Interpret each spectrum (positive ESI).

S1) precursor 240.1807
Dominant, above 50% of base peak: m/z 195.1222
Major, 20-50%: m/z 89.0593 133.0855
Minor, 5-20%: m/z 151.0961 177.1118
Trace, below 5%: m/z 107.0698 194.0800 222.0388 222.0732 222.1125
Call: Likely 3,6,9,12-Tetraoxatetradecan-1-ol, CCOCCOCCOCCOCCO (C10H22O5, [M+NH4]+). Likely class: Organooxygen compounds. Estimated probability 0.72. Elutes at 95 s.
Annotated peaks: 89.0593 = C4H9O2+; 107.0698 = C4H11O3+ (*OCCOCCO); 151.0961 = C6H15O4+ (*OCCOCCOCCO); 177.1118 = C8H17O4+ loss of C2H9NO; 195.1222 = C8H19O5+ loss of C2H7N
Candidates for C10H22O5 [M+NH4]+, with the chance of each: 3,6,9,12-Tetraoxatetradecan-1-ol, CCOCCOCCOCCOCCO 0.72; something else 0.28

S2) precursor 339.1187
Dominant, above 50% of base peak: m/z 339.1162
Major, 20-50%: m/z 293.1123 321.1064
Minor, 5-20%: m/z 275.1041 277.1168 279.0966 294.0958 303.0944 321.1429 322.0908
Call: C15H19N2O7+; most likely C15H18N2O7 as [M+H]+. No structure assigned. Estimated probability 0.85. Elutes at 88 s.
Annotated peaks: 277.1168 = C14H17N2O4+ loss of CH2O3; 279.0966 = C13H15N2O5+ loss of C2H4O2; 293.1123 = C14H17N2O5+ loss of CH2O2; 294.0958 = C14H16NO6+ loss of CH3NO; 321.1064 = C15H17N2O6+ loss of H2O; 322.0908 = C15H16NO7+ loss of NH3; 339.1162 = precursor

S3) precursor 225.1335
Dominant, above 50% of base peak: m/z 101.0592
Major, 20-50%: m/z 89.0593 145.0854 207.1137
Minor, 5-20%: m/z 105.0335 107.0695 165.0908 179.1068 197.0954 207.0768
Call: Ranked ion formulas (unconfirmed): C9H21O6+, score 0.54. Top candidate: [M+H]+ of C9H20O6. If C9H21O6+: main product ions: 145.0854 C7H13O3+, 107.0695 C4H11O3+, 105.0335 C7H5O+, 101.0592 C5H9O2+, 89.0593 C4H9O2+. Elutes at 83 s.

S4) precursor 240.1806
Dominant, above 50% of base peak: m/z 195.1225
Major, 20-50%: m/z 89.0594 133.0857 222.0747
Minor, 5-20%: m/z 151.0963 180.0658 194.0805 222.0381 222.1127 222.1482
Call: Tentatively 3,6,9,12-Tetraoxatetradecan-1-ol, CCOCCOCCOCCOCCO (C10H22O5, [M+NH4]+). Estimated probability 0.62. Elutes at 71 s.
Annotated peaks: 89.0594 = C4H9O2+; 151.0963 = C6H15O4+ loss of C4H11NO; 195.1225 = C8H19O5+ loss of C2H7N
Candidates for C10H22O5 [M+NH4]+, with the chance of each: 3,6,9,12-Tetraoxatetradecan-1-ol, CCOCCOCCOCCOCCO 0.62; something else 0.38

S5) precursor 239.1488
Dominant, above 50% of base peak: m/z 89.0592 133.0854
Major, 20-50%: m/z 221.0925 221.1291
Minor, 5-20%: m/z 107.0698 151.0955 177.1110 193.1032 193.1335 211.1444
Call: Likely pentaethylene glycol, OCCOCCOCCOCCOCCO (C10H22O6, [M+H]+). Likely class: Organooxygen compounds. Estimated probability 0.74. Elutes at 108 s.
Annotated peaks: 89.0592 = C4H9O2+ (*CCOCCO); 107.0698 = C4H11O3+ (*OCCOCCO); 133.0854 = C6H13O3+ (*CCOCCOCCO); 151.0955 = C6H15O4+ (*OCCOCCOCCO); 177.1110 = C8H17O4+ (*CCOCCOCCOCCO)
Candidates for C10H22O6 [M+H]+, with the chance of each: pentaethylene glycol, OCCOCCOCCOCCOCCO 0.74; something else 0.26

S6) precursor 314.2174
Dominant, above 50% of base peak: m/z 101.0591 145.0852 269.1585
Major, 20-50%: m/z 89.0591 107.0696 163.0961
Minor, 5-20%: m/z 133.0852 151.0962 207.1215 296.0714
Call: C13H32NO7+; most likely C13H28O7 as [M+NH4]+. No structure assigned. Estimated probability 0.86. Elutes at 54 s.
Annotated peaks: 89.0591 = C4H9O2+; 101.0591 = C5H9O2+; 107.0696 = C4H11O3+; 133.0852 = C6H13O3+; 145.0852 = C7H13O3+; 151.0962 = C6H15O4+; 163.0961 = C7H15O4+; 269.1585 = C11H25O7+ loss of C2H7N

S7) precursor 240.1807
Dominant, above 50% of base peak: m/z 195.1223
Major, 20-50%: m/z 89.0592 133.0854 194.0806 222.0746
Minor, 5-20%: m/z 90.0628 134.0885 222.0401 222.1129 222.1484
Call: Tentatively 3,6,9,12-Tetraoxatetradecan-1-ol, CCOCCOCCOCCOCCO (C10H22O5, [M+NH4]+). Elutes at 69 s.

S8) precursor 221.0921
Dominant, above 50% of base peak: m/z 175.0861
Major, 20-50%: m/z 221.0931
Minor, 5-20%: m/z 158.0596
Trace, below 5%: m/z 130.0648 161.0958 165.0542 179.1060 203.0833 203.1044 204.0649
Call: Tentatively Oxindolylalanine, NC(CC1C(=O)Nc2ccccc21)C(=O)O (C11H12N2O3, [M+H]+). Estimated probability 0.62. Elutes at 86 s.
Annotated peaks: 158.0596 = C10H8NO+ loss of CH5NO2; 165.0542 = C9H9O3+ loss of C2H4N2; 175.0861 = C10H11N2O+ loss of CH2O2; 204.0649 = C11H10NO3+ loss of NH3; 221.0931 = precursor
Candidates for C11H12N2O3 [M+H]+, with the chance of each: Oxindolylalanine, NC(CC1C(=O)Nc2ccccc21)C(=O)O 0.62; O=C(O)C1CC2c3ccccc3NOC2N1 0.04; 2-(3-amino-2-oxo-3,4-dihydro-1H-quinolin-4-yl)acetic acid, NC1C(=O)Nc2ccccc2C1CC(=O)O 0.04; O=C(O)C1CC2(O)c3ccccc3NC2N1 0.03; something else 0.27

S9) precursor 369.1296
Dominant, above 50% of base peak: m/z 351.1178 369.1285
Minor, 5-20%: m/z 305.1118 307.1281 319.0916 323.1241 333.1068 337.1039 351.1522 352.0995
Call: Tentative composition C16H21N2O8+. A better scan would help confirm this. Estimated probability 0.80. Elutes at 98 s.
Annotated peaks: 305.1118 = C15H17N2O5+ loss of CH2O2 + H2O; 307.1281 = C15H19N2O5+ loss of CH2O3; 319.0916 = C15H15N2O6+ loss of CH6O2; 333.1068 = C16H17N2O6+ loss of 2 H2O; 351.1178 = C16H19N2O7+ loss of H2O; 369.1285 = precursor

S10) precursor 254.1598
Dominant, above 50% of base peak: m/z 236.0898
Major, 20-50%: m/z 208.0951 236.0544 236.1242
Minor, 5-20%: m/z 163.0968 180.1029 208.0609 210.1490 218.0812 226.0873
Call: The ion is C10H24NO6+. A better scan would help confirm this. Elutes at 91 s.

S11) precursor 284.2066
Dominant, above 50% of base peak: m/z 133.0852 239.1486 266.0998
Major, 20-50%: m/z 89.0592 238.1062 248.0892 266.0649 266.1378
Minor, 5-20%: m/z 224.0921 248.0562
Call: Tentative composition C12H30NO6+. Elutes at 108 s.

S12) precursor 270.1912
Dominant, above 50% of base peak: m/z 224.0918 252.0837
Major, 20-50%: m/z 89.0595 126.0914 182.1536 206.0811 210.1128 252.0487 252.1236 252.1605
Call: No confident match or formula. Elutes at 79 s.

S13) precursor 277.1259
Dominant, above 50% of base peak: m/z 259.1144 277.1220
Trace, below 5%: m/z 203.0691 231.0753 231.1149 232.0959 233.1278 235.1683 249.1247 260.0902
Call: Neutral losses: H2O to 259.1144. Ranked ion formulas (unconfirmed): C16H21O2S+, score 0.33. Elutes at 112 s.

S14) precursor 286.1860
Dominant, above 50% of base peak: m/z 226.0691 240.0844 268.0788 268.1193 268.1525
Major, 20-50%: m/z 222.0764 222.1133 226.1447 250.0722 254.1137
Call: Tentative composition C11H28NO7+. Another ion of the same compound would help confirm this. Elutes at 110 s.

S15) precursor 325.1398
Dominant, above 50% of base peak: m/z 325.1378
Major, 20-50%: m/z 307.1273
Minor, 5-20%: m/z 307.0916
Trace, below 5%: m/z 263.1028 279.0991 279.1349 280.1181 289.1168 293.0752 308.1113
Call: C15H21N2O6+; most likely C15H20N2O6 as [M+H]+. No structure assigned. Estimated probability 0.78. Elutes at 99 s.
Annotated peaks: 289.1168 = C15H17N2O4+ loss of 2 H2O; 307.1273 = C15H19N2O5+ loss of H2O; 308.1113 = C15H18NO6+ loss of NH3; 325.1378 = precursor

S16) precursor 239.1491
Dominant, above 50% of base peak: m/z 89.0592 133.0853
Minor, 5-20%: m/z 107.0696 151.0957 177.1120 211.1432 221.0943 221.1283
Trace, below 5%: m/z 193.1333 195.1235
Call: Likely pentaethylene glycol, OCCOCCOCCOCCOCCO (C10H22O6, [M+H]+). Likely class: Organooxygen compounds. Estimated probability 0.82. Elutes at 107 s.
Annotated peaks: 89.0592 = C4H9O2+ (*CCOCCO); 107.0696 = C4H11O3+ (*OCCOCCO); 133.0853 = C6H13O3+ (*CCOCCOCCO); 151.0957 = C6H15O4+ (*OCCOCCOCCO); 177.1120 = C8H17O4+ (*CCOCCOCCOCCO)
Candidates for C10H22O6 [M+H]+, with the chance of each: pentaethylene glycol, OCCOCCOCCOCCOCCO 0.82; something else 0.18

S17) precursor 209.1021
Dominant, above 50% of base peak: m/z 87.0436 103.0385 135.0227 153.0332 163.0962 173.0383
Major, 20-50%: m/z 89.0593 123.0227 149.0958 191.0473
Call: The ion is C8H17O6+. A better scan would help confirm this. Elutes at 96 s.

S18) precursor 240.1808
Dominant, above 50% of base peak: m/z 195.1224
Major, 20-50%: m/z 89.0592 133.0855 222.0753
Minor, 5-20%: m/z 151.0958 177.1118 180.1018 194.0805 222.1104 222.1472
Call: Tentatively 3,6,9,12-Tetraoxatetradecan-1-ol, CCOCCOCCOCCOCCO (C10H22O5, [M+NH4]+). Estimated probability 0.62. Elutes at 82 s.
Annotated peaks: 89.0592 = C4H9O2+; 151.0958 = C6H15O4+ loss of C4H11NO; 177.1118 = C8H17O4+ loss of C2H9NO; 195.1224 = C8H19O5+ loss of C2H7N
Candidates for C10H22O5 [M+NH4]+, with the chance of each: 3,6,9,12-Tetraoxatetradecan-1-ol, CCOCCOCCOCCOCCO 0.62; something else 0.38

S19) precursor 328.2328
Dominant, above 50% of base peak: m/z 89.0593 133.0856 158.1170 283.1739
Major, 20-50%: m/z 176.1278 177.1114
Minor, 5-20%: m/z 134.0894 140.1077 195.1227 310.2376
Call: Tentative composition C14H34NO7+. Likely class: Organooxygen compounds. Estimated probability 0.90. Elutes at 45 s.
Annotated peaks: 89.0593 = C4H9O2+; 133.0856 = C6H13O3+; 158.1170 = C8H16NO2+; 176.1278 = C8H18NO3+; 177.1114 = C8H17O4+; 195.1227 = C8H19O5+; 283.1739 = C12H27O7+ loss of C2H7N

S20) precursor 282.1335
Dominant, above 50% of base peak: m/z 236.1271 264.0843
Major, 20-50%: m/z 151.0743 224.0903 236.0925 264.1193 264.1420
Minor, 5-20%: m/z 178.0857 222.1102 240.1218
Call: C14H20NO5+; most likely C14H19NO5 as [M+H]+. No structure assigned. Estimated probability 0.90. Elutes at 105 s.
Annotated peaks: 151.0743 = C9H11O2+; 178.0857 = C10H12NO2+; 224.0903 = C11H14NO4+ loss of C3H6O; 236.1271 = C13H18NO3+ loss of CH2O2; 240.1218 = C12H18NO4+ loss of C2H2O

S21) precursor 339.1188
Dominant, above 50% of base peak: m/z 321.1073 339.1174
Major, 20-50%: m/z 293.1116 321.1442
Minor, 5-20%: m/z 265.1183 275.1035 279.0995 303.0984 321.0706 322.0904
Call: C15H19N2O7+; most likely C15H18N2O7 as [M+H]+. No structure assigned. A better scan would help confirm this. Estimated probability 0.83. Elutes at 93 s.
Annotated peaks: 293.1116 = C14H17N2O5+ loss of CH2O2; 321.1073 = C15H17N2O6+ loss of H2O; 322.0904 = C15H16NO7+ loss of NH3; 339.1174 = precursor

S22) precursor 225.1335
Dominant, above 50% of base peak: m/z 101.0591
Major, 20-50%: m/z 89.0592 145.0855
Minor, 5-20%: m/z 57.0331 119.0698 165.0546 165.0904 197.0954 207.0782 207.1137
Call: Fragments with one fitting formula: 165.0904 C10H13O2+, 119.0698 C5H11O3+, 89.0592 C4H9O2+. Possible markers: 89.0592 (polyethylene glycol unit). Ranked ion formulas (unconfirmed): C9H21O6+, score 0.43. Elutes at 84 s.

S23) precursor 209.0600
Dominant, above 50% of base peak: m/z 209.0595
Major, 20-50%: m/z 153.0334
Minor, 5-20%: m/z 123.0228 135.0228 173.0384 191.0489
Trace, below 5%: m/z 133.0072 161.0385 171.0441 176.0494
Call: Neutral losses: H2O to 191.0489, 2 H2O to 173.0384. Elutes at 44 s.

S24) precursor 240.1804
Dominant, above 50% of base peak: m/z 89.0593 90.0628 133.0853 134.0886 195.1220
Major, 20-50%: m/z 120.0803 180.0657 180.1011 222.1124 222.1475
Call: The ion is C10H26NO5+. A better scan would help confirm this. Elutes at 46 s.

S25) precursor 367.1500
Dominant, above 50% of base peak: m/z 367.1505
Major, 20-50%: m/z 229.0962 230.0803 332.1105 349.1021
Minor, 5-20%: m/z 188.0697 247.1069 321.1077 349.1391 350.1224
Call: Tentatively Tryptophan 2-C-mannoside, NC(Cc1c(C2OC(CO)C(O)C(O)C2O)[nH]c2ccccc12)C(=O)O (C17H22N2O7, [M+H]+). Estimated probability 0.59. Elutes at 72 s.
Annotated peaks: 188.0697 = C11H10NO2+; 229.0962 = C13H13N2O2+; 230.0803 = C13H12NO3+; 247.1069 = C13H15N2O3+; 321.1077 = C15H17N2O6+ loss of C2H6O; 332.1105 = C17H18NO6+ loss of H2O + NH3; 349.1391 = C17H21N2O6+ loss of H2O; 350.1224 = C17H20NO7+ loss of NH3; 367.1505 = precursor
Candidates for C17H22N2O7 [M+H]+, with the chance of each: Tryptophan 2-C-mannoside, NC(Cc1c(C2OC(CO)C(O)C(O)C2O)[nH]c2ccccc12)C(=O)O 0.59; O=C(O)C1Cc2c([nH]c3ccccc23)C(C(O)C(O)C(O)C(O)CO)N1 0.10; 1-beta-D-Glucopyranosyl-L-tryptophan, NC(Cc1cn(C2OC(CO)C(O)C(O)C2O)c2ccccc12)C(=O)O 0.06; something else 0.25

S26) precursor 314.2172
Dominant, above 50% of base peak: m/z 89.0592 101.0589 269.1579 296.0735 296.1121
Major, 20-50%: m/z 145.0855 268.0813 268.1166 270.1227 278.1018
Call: C13H32NO7+; most likely C13H28O7 as [M+NH4]+. No structure assigned. Elutes at 73 s.

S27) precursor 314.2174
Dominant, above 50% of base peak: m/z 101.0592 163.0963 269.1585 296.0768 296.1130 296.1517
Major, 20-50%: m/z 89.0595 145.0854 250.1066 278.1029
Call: C13H32NO7+; most likely C13H28O7 as [M+NH4]+. No structure assigned. Elutes at 102 s.

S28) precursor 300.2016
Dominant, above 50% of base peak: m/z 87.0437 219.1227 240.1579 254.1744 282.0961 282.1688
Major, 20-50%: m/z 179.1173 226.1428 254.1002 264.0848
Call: Tentative composition C12H30NO7+. A better scan would help confirm this. Elutes at 109 s.

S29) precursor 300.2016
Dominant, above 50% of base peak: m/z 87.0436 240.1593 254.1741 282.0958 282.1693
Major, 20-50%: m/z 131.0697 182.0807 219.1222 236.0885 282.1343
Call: Tentative composition C12H30NO7+. A better scan would help confirm this. Elutes at 112 s.

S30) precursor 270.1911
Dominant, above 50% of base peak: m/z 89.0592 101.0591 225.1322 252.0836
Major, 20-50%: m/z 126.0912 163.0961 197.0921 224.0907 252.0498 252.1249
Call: Neutral losses: C2H7N to 225.1322. Elutes at 67 s.

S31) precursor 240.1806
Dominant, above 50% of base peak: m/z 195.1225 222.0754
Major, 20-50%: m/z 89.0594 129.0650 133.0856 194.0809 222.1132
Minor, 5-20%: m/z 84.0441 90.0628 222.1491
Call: The ion is C10H26NO5+. A better scan would help confirm this. Elutes at 57 s.

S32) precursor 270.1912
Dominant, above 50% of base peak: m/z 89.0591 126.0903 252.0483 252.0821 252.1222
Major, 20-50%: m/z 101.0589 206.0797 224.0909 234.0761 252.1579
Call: Unknown. Elutes at 81 s.

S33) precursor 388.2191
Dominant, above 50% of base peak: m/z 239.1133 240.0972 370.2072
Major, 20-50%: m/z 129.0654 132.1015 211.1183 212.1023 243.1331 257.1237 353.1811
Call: Tentatively Gln-Gln-Ile, CCC(C)C(NC(=O)C(CCC(N)=O)NC(=O)C(N)CCC(N)=O)C(=O)O or a related isomer (C16H29N5O6, [M+H]+). Estimated probability 0.51. Elutes at 107 s.
Annotated peaks: 129.0654 = C5H9N2O2+; 132.1015 = C6H14NO2+; 211.1183 = C9H15N4O2+; 212.1023 = C9H14N3O3+; 239.1133 = C10H15N4O3+; 240.0972 = C10H14N3O4+; 243.1331 = C11H19N2O4+; 257.1237 = C10H17N4O4+; 353.1811 = C16H25N4O5+ loss of H2O + NH3; 370.2072 = C16H28N5O5+ loss of H2O
Candidates for C16H29N5O6 [M+H]+, with the chance of each: Gln-Gln-Leu, CC(C)CC(NC(=O)C(CCC(N)=O)NC(=O)C(N)CCC(N)=O)C(=O)O 0.28; Gln-Gln-Ile, CCC(C)C(NC(=O)C(CCC(N)=O)NC(=O)C(N)CCC(N)=O)C(=O)O 0.15; something else 0.57

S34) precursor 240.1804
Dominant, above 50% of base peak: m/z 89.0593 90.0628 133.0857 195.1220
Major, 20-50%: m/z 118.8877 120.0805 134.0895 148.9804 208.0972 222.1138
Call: The ion is C10H26NO5+. A better scan would help confirm this. Elutes at 47 s.

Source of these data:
Source given for the study: environmental samples
Instrument: LTQ Orbitrap Elite
Site: Imperial Beach
Latitude and longitude as deposited: 32.58 N, 117.14 W
Extract: PPL solid-phase extraction
Material: seawater or river water
Method: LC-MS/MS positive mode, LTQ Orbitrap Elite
Setting: pier ocean water
Study: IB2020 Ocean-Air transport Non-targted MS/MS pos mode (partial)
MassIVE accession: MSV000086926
